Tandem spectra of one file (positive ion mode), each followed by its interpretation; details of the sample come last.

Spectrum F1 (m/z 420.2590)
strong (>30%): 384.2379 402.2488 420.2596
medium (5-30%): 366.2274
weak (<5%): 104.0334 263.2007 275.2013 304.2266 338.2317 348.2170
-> Likely formula C20H37NO8 ([M+H]+, ion C20H38NO8+). This scan alone may not settle the call. Elutes at 4.7 min.
Assigned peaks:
- 263.2007 = C17H27O2+
- 366.2274 = C20H32NO5+
- 384.2379 = C20H34NO6+
- 402.2488 = C20H36NO7+
- 420.2596 = C20H38NO8+ precursor

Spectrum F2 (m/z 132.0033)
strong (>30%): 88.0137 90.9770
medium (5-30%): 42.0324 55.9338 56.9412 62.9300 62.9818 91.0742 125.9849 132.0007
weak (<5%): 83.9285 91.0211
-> Reads as inorganic or metal-containing ion. This scan alone may not settle the call. Elutes at 4.7 min.

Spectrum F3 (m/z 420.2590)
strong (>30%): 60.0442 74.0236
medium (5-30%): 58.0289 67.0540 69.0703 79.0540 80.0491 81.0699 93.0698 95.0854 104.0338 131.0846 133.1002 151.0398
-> Best ion formula, uncertain: C20H38NO8+. Elutes at 4.7 min.
Assigned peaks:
- 58.0289 = C2H4NO+
- 60.0442 = C2H6NO+
- 67.0540 = C5H7+
- 69.0703 = C5H9+
- 74.0236 = C2H4NO2+
- 79.0540 = C6H7+
- 80.0491 = C5H6N+
- 81.0699 = C6H9+
- 93.0698 = C7H9+
- 95.0854 = C7H11+
- 104.0338 = C3H6NO3+
- 131.0846 = C10H11+
- 133.1002 = C10H13+

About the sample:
Species: Aspergillus section Flavi
Instrument: Agilent Quadrupole Time-of-Flight LC/MS
Preparation in this study: Three-point inoculation on CYA, 7 days at 25 C in the dark; plugs extracted with isopropanol:ethyl acetate (1:3) with 1% formic acid, sonicated, dried, redissolved in methanol; Agilent QTOF LC-MS/MS, positive ESI.
Run details: extract: isopropanol:ethyl acetate (1:3) with 1% formic acid; time: 7 days; material: agar culture plugs; medium: Czapek yeast agar (CYA)
Title: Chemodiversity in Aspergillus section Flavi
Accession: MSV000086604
